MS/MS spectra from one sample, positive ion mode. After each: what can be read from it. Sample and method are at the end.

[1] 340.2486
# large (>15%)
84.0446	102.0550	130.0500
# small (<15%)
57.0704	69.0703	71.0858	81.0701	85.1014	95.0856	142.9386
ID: [M+H-H2O]+ of C19H35NO5; probably 2-(tetradecanoylamino)pentanedioic acid, CCCCCCCCCCCCCC(=O)NC(CCC(=O)O)C(=O)O or a near isomer. Class: Carboxylic acids and derivatives. RT 5.3 min.
Possible structures for C19H35NO5 [M+H-H2O]+ (probability): 2-(tetradecanoylamino)pentanedioic acid, CCCCCCCCCCCCCC(=O)NC(CCC(=O)O)C(=O)O 0.73; something else 0.27
Annotated peaks: 130.0500 C5H8NO3+; 102.0550 C4H8NO2+; 95.0856 C7H11+; 84.0446 C4H6NO+; 71.0858 C5H11+; 57.0704 C4H9+

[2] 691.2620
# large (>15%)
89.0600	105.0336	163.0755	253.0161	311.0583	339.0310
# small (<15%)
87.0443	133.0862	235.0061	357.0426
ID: Low-mass fragments fit 133.0862 C6H13O3+, 89.0600 C4H9O2+, 87.0443 C4H7O2+. RT 5.3 min.

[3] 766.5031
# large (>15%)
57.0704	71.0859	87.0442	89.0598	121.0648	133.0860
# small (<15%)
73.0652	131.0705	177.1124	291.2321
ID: Low-mass fragments fit 133.0860 C6H13O3+, 131.0705 C6H11O3+, 121.0648 C8H9O+, 89.0598 C4H9O2+, 87.0442 C4H7O2+, 73.0652 C4H9O+, 71.0859 C5H11+, 57.0704 C4H9+. RT 5.4 min.

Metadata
Organism or sample type: Homo sapiens
Mass spectrometer: Q Exactive
Study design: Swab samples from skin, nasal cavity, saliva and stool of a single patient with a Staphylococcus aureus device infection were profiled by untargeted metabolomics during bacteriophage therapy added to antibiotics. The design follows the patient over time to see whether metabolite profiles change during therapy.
Run details: time: day 12; treatment: bacteriophage therapy with antibiotics; method: C18 reverse phase, positive ESI, Q Exactive; extract: methanol-water (4:1); material: saliva swab; clinical group: Staphylococcus aureus device infection
Data set: Bacteriophage
Keywords: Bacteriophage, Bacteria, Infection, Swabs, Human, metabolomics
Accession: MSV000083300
